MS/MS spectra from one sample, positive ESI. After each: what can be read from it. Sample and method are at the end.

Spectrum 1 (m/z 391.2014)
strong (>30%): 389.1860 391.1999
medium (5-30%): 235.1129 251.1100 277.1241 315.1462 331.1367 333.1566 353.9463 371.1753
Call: Tentative composition C24H27N2O3+. This scan alone may not settle the call. tR 38 s.

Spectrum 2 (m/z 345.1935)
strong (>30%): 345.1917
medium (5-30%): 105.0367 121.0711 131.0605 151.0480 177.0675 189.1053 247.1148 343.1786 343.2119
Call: Fragments with one fitting formula: 131.0605 C8H7N2+. Formula: undetermined. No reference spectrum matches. tR 186 s.

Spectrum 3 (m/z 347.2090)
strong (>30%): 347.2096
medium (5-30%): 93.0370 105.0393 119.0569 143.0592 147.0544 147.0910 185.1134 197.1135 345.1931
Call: Formula: undetermined. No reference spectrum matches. tR 202 s.

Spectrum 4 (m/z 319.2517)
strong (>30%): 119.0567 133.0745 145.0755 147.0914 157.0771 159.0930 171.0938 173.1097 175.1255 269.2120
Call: Formula: undetermined. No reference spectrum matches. tR 293 s.

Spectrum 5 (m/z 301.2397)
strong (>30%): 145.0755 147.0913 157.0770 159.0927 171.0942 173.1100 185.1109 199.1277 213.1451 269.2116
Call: Fragments with one fitting formula: 147.0913 C9H11N2+, 145.0755 C9H9N2+. Formula: undetermined. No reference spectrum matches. tR 293 s.

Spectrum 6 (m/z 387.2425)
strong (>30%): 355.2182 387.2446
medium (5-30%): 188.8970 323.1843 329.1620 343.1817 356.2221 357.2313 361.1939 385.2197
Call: Tentative composition C26H31N2O+. This scan alone may not settle the call. tR 385 s.

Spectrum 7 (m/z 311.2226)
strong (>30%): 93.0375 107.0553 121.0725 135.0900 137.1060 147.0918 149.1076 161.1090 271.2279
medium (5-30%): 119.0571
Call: Fragments with one fitting formula: 149.1076 C9H13N2+, 147.0918 C9H11N2+. Formula: undetermined. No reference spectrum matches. tR 419 s.

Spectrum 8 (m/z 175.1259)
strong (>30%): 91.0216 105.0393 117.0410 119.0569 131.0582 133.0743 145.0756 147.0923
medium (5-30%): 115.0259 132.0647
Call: Formula: undetermined. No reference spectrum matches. tR 420 s.

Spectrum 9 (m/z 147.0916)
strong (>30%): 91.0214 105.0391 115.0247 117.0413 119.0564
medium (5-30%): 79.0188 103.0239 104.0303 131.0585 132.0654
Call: Tentative composition C9H11N2+. The call may need more than this one scan. Much of the strong signal is not assigned to this ion. tR 421 s.

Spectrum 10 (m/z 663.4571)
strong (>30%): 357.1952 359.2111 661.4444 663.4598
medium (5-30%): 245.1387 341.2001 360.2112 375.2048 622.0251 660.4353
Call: Ranked ion formulas (unconfirmed): C37H63N2O8+ (80% of fragment height). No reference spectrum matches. tR 491 s.

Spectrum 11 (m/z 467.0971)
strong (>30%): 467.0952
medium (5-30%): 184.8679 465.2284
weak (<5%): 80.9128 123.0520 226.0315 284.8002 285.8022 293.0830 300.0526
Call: Likely inorganic or metal-containing ion. This scan alone may not settle the call. Estimated probability 0.78. tR 585 s.

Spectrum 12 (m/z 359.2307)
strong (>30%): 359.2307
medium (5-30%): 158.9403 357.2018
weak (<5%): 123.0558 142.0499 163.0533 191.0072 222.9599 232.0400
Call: Fragments with one fitting formula: 142.0499 C6H8NO3+, 123.0558 C6H7N2O+. Formula: undetermined. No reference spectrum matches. tR 650 s.

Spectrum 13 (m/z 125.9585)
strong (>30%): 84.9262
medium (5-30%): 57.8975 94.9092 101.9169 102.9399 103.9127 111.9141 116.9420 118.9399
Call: Likely inorganic or metal-containing ion. Estimated probability 0.80. tR 739 s.

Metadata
Instrument: maXis
Study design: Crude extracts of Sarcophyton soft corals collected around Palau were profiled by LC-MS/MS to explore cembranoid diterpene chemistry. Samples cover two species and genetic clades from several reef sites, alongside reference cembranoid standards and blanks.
Run details: extract: dichloromethane-methanol (1:1); method: C18 reverse phase, ESI positive, maXis; run type: standard; material: cembrane diterpene reference compounds
Dataset: Sarcophyton coral samples from Palau
